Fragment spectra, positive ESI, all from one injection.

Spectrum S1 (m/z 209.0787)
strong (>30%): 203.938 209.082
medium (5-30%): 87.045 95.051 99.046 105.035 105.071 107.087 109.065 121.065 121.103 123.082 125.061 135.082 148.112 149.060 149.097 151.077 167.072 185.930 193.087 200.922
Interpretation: Small ions: 109.065 C7H9O+. No confident formula. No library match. tR 1.2 min.

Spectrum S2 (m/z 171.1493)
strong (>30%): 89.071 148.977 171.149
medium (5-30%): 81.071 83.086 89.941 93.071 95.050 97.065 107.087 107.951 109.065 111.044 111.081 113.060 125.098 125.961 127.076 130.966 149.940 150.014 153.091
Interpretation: Ion formula probably C9H19N2O+. Some main peaks are unassigned, so the spectrum may be mixed. tR 1.2 min.

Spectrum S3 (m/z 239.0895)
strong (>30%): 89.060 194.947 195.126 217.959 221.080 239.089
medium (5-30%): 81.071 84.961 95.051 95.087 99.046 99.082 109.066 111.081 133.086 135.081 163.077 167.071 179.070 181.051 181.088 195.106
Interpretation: The ion is C10H16NaO5+. A better scan would help confirm this. tR 1.2 min.

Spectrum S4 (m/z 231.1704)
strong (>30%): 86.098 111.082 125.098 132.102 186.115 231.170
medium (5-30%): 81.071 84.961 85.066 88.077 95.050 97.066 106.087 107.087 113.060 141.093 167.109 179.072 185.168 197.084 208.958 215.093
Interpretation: The ion is C11H23N2O3+. A better scan would help confirm this. tR 1.2 min.

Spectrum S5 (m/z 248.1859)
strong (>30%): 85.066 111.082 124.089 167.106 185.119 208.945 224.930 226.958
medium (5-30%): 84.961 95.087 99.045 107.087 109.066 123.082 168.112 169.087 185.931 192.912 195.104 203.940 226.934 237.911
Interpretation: C12H26NO4+; most likely C12H22O4 as [M+NH4]+. No structure assigned. Some main peaks are unassigned, so the spectrum may be mixed. tR 1.3 min.

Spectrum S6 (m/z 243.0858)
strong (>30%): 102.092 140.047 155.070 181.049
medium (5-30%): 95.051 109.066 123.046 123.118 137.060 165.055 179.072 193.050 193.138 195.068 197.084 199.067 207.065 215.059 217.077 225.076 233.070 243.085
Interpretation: [M+H]+ of C11H14O6; best candidate, uncertain: 2,3-dihydroxy-1-(4-hydroxy-3,5-dimethoxyphenyl)propan-1-one, COc1cc(C(=O)C(O)CO)cc(OC)c1O. tR 1.2 min.
Peaks:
- 137.060 = C8H9O2+
- 140.047 = C7H8O3+•
- 155.070 = C8H11O3+ (loss of C3H4O3)
- 165.055 = C9H9O3+ (loss of C2H6O3)
- 181.049 = C9H9O4+ (loss of C2H6O2)
- 193.050 = C10H9O4+ (loss of CH6O2)
- 207.065 = C11H11O4+ (loss of 2 H2O)
- 225.076 = C11H13O5+ (loss of H2O)
- 243.085 = C11H15O6+ (precursor)
Chance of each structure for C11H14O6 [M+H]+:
- 2,3-dihydroxy-1-(4-hydroxy-3,5-dimethoxyphenyl)propan-1-one, COc1cc(C(=O)C(O)CO)cc(OC)c1O: 57%
- methyl 2-hydroxy-2-(4-hydroxy-3,5-dimethoxyphenyl)acetate, COC(=O)C(O)c1cc(OC)c(O)c(OC)c1: 4%
- syringylglycerol, COc1cc(C(=O)OCCO)cc(OC)c1O: 3%
- other: 36%

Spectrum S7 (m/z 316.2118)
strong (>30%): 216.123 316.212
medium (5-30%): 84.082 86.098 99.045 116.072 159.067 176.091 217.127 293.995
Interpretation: C16H30NO5+; most likely C16H29NO5 as [M+H]+. No structure assigned. A better scan would help confirm this. tR 1.3 min.
Peaks:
- 176.091 = C7H14NO4+
- 216.123 = C10H18NO4+
- 316.212 = C16H30NO5+ (precursor)
Chance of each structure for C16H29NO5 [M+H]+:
- COC(=O)CCC(=O)OCCN1C(C)(C)CC(O)CC1(C)C: 31%
- C=C(CC(=O)OC)OOCCN1C(C)(C)CC(O)CC1(C)C: 18%
- other: 51%

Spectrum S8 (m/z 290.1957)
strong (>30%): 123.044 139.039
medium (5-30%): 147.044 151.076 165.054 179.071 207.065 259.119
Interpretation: Ion formula probably C14H28NO5+. A better scan would help confirm this. tR 1.3 min.
Peaks:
- 123.044 = C7H7O2+
- 139.039 = C7H7O3+
- 147.044 = C9H7O2+
- 151.076 = C9H11O2+

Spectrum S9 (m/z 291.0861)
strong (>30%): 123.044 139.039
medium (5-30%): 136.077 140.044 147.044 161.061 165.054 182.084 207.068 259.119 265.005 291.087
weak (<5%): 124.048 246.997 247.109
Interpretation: Tentatively epicatechin, Oc1cc(O)c2c(c1)OC(c1ccc(O)c(O)c1)C(O)C2 or a related isomer (C15H14O6, [M+H]+). A better scan would help confirm this. tR 1.3 min.
Peaks:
- 123.044 = C7H7O2+
- 139.039 = C7H7O3+
- 147.044 = C9H7O2+
- 165.054 = C9H9O3+
- 291.087 = C15H15O6+ (precursor)
Chance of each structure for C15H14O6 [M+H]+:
- epicatechin, Oc1cc(O)c2c(c1)OC(c1ccc(O)c(O)c1)C(O)C2: 23%
- other: 77%

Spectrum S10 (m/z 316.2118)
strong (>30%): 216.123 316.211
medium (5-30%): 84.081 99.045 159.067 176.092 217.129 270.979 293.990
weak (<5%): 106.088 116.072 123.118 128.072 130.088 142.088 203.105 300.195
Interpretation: C16H30NO5+; most likely C16H29NO5 as [M+H]+. No structure assigned. tR 1.2 min.
Peaks:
- 84.081 = C5H10N+
- 99.045 = C5H7O2+
- 116.072 = C5H10NO2+
- 159.067 = C10H9NO+•
- 176.092 = C7H14NO4+
- 216.123 = C10H18NO4+
- 316.211 = C16H30NO5+ (precursor)
Chance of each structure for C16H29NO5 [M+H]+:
- COC(=O)CCC(=O)OCCN1C(C)(C)CC(O)CC1(C)C: 38%
- C=C(CC(=O)OC)OOCCN1C(C)(C)CC(O)CC1(C)C: 23%
- other: 39%

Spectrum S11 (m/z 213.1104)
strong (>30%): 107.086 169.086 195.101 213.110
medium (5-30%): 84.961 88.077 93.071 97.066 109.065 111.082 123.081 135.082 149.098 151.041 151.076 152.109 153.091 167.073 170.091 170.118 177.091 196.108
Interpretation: Ion formula probably C9H18NaO4+. This spectrum alone may not be enough to confirm it. tR 1.3 min.

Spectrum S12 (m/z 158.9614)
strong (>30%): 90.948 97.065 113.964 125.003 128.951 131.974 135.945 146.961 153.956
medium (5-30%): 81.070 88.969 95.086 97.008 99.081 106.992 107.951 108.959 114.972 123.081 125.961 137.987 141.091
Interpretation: Reads as inorganic or metal-containing ion. tR 1.3 min.

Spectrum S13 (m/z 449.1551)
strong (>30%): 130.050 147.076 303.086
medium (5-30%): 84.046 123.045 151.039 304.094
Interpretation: C21H25N2O9+; most likely C21H24N2O9 as [M+H]+. No structure assigned. tR 1.3 min.
Peaks:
- 130.050 = C5H8NO3+
- 147.076 = C5H11N2O3+
- 151.039 = C8H7O3+
- 303.086 = C16H15O6+
Chance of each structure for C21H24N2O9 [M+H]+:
- NC(=O)CCC(NCc1c(O)cc(O)c2c1OC(c1ccc(O)c(O)c1)C(O)C2)C(=O)O (in silico): 15%
- other: 85%

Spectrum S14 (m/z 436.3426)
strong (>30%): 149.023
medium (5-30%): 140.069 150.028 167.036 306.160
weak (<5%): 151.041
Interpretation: The ion is C26H46NO4+. A better scan would help confirm this. tR 1.3 min.
Peaks:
- 149.023 = C8H5O3+
Chance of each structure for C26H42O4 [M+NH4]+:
- Dinonyl phthalate, CCCCCCCCCOC(=O)c1ccccc1C(=O)OCCCCCCCCC: 13%
- 2-octadecoxycarbonylbenzoic acid, CCCCCCCCCCCCCCCCCCOC(=O)c1ccccc1C(=O)O: 6%
- 2-(16-methylheptadecan-7-yloxycarbonyl)benzoic acid, CCCCCCC(CCCCCCCCC(C)C)OC(=O)c1ccccc1C(=O)O: 5%
- 2-(2-methylheptadecan-4-yloxycarbonyl)benzoic acid, CCCCCCCCCCCCCC(CC(C)C)OC(=O)c1ccccc1C(=O)O: 4%
- Octyl decyl phthalate, CCCCCCCCCCOC(=O)c1ccccc1C(=O)OCCCCCCCC: 3%
- other: 69%

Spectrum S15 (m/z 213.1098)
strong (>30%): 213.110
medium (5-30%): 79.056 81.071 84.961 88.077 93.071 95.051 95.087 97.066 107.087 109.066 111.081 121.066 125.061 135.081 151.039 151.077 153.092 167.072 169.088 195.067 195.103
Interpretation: Ion formula probably C9H18NaO4+. This spectrum alone may not be enough to confirm it. tR 1.2 min.

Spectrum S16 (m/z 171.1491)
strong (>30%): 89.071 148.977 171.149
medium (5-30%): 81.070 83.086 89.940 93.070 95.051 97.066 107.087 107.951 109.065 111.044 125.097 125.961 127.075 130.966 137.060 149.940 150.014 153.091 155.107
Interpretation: Ion formula probably C9H19N2O+. Some main peaks are unassigned, so the spectrum may be mixed. tR 1.3 min.

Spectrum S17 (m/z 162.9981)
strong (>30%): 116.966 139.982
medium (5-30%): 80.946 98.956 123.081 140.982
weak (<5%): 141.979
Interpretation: Reads as inorganic or metal-containing ion. tR 1.3 min.

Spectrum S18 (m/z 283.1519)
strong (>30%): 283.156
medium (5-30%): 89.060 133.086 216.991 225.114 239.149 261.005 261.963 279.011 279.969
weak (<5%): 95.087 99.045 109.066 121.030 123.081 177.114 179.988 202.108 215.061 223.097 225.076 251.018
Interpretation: Small ions: 133.086 C6H13O3+, 89.060 C4H9O2+. Possible markers: 133.086 (polyethylene glycol unit), 89.060 (polyethylene glycol unit). No confident formula. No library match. tR 1.2 min.

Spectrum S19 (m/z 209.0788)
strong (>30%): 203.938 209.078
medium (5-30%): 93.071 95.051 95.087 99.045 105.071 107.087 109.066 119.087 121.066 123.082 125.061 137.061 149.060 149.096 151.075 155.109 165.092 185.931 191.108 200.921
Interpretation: Ion formula probably C9H14NaO4+. A better scan would help confirm this. tR 1.3 min.

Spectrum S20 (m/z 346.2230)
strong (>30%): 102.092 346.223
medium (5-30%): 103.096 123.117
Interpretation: C17H32NO6+; most likely C17H31NO6 as [M+H]+. No structure assigned. A better scan would help confirm this. tR 1.3 min.
Peaks:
- 102.092 = C5H12NO+
- 123.117 = C9H15+
- 346.223 = C17H32NO6+ (precursor)
Chance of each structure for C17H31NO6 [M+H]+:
- CC1(C)CC(O)CC(C)(C)N1CCOCCOC(=O)CCC(=O)O (in silico): 12%
- other: 88%

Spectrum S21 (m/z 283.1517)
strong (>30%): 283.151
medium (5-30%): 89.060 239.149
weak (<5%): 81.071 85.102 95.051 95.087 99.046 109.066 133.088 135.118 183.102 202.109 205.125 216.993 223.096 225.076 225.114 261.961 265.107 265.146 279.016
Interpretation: Ion formula probably C13H24NaO5+. A better scan would help confirm this. tR 1.3 min.

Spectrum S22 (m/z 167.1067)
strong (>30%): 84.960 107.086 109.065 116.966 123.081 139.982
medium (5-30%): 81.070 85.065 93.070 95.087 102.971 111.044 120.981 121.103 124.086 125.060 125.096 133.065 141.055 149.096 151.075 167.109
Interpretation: C10H15O2+; most likely C10H14O2 as [M+H]+. No structure assigned. tR 1.3 min.
Peaks:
- 81.070 = C6H9+ (loss of C4H6O2)
- 85.065 = C5H9O+ (loss of C5H6O)
- 93.070 = C7H9+ (loss of C3H6O2)
- 107.086 = C8H11+ (loss of C2H4O2)
- 109.065 = C7H9O+ (loss of C3H6O)
- 111.044 = C6H7O2+ (loss of C4H8)
- 123.081 = C8H11O+ (loss of C2H4O)
- 125.060 = C7H9O2+ (loss of C3H6)
- 125.096 = C8H13O+ (loss of C2H2O)
- 133.065 = C9H9O+ (loss of CH6O)
- 149.096 = C10H13O+ (loss of H2O)
- 151.075 = C9H11O2+ (loss of CH4)

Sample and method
Listed for the study as a whole: Homo sapiens, environmental samples
Mass spectrometer: Orbitrap (Q-Exactive)
Study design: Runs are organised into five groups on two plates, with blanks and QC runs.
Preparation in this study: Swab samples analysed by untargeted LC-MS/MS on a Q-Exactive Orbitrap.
Run details: material: swab
Repository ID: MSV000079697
